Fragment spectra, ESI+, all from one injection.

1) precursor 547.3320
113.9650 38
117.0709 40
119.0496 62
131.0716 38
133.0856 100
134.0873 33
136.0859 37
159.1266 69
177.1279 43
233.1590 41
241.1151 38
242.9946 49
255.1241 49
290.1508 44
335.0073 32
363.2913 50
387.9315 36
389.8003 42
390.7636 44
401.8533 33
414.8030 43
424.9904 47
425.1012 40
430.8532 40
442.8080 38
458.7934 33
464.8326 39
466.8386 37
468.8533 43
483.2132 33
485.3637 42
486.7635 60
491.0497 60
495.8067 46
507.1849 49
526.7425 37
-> Likely dodecaethylene glycol, OCCOCCOCCOCCOCCOCCOCCOCCOCCOCCOCCOCCO (C24H50O13, [M+H]+). Some main peaks are unassigned, so the spectrum may be mixed. Retention time: 3.9 min.

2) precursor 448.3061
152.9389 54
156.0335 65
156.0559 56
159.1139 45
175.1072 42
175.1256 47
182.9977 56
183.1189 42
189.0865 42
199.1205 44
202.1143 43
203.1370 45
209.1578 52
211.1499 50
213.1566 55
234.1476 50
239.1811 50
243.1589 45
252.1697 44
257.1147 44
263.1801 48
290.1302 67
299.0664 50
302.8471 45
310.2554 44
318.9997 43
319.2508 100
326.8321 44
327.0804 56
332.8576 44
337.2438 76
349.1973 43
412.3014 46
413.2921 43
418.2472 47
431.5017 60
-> Tentative composition C26H42NO5+. This scan alone may not settle the call. Some main peaks are unassigned, so the spectrum may be mixed. Retention time: 5.1 min.

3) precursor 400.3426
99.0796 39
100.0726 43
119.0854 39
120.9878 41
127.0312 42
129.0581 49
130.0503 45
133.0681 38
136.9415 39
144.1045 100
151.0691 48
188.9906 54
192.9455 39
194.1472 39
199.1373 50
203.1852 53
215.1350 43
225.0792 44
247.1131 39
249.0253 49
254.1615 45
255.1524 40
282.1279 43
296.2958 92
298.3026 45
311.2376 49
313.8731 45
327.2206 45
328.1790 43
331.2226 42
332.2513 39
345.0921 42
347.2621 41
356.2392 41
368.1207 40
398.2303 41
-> Tentative composition C23H46NO4+. Some main peaks are unassigned, so the spectrum may be mixed. Retention time: 6.6 min.

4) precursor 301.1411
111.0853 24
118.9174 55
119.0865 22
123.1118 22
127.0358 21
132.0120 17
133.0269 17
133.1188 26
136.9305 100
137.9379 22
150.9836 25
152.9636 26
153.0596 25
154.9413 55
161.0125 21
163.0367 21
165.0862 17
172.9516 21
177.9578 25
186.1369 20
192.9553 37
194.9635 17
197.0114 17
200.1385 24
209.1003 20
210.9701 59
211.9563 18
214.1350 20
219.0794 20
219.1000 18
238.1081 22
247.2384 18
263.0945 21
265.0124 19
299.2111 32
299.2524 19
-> Tentative composition C16H22NaO4+. This ion alone may not settle the call. Some main peaks are unassigned, so the spectrum may be mixed. Retention time: 7.0 min.

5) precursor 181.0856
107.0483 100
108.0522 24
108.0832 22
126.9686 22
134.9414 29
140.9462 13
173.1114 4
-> C10H13O3+; most likely C10H12O3 as [M+H]+. No structure assigned. Some main peaks are unassigned, so the spectrum may be mixed. Retention time: 7.2 min.

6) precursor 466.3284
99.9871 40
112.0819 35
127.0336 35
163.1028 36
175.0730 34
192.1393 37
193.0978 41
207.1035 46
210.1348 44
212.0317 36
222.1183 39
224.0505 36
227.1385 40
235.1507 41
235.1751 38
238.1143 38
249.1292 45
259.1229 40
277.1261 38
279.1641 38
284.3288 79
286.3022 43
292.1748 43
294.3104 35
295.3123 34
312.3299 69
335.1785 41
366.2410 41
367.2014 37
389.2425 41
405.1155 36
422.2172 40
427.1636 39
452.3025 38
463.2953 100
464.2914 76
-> Tentative composition C23H49NO6P+. This scan alone may not settle the call. Some main peaks are unassigned, so the spectrum may be mixed. Retention time: 7.3 min.

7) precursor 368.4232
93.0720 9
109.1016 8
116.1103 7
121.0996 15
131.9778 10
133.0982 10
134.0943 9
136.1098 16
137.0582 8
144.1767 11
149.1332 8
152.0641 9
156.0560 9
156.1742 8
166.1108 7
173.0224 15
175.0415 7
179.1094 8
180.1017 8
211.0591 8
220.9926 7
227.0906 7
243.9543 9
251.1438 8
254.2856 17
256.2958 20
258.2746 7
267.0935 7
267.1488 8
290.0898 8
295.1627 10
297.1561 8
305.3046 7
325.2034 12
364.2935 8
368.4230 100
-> Tentative composition C25H54N+. Retention time: 7.5 min.

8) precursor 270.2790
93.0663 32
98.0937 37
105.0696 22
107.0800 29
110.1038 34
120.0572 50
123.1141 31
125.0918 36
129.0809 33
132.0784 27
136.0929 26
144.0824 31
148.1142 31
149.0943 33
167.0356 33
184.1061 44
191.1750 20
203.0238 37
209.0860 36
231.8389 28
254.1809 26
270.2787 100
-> Tentative composition C17H36NO+. This scan alone may not settle the call. Some main peaks are unassigned, so the spectrum may be mixed. Retention time: 8.9 min.

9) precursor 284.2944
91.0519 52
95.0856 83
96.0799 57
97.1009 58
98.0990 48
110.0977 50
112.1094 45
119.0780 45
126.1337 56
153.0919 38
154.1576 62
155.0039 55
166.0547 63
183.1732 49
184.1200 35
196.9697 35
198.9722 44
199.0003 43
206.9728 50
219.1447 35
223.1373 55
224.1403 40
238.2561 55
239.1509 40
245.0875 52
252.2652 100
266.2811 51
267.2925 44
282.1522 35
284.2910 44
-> Tentative composition C18H38NO+. Some main peaks are unassigned, so the spectrum may be mixed. Retention time: 9.2 min.

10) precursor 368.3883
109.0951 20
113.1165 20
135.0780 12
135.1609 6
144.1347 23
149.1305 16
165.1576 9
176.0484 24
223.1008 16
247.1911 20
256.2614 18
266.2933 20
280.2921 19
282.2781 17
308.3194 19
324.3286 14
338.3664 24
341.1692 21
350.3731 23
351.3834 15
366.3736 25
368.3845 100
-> Tentative composition C24H50NO+. Retention time: 10.8 min.

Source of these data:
Organisms in the study include: Acropora, Porites
Instrument: maXis
Study design: Coral holobionts on remote reef islands were sampled along transects across the interface with competing algae or other corals. Samples A to E run from coral, through the interaction zone, into the competitor. The study tests how self versus non-self interactions change the coral metabolome.
Run details: method: maXis qTOF positive mode; transect sample: A; material: coral or algae tissue disc; setting: Millennium island; extract: 70% methanol
Study: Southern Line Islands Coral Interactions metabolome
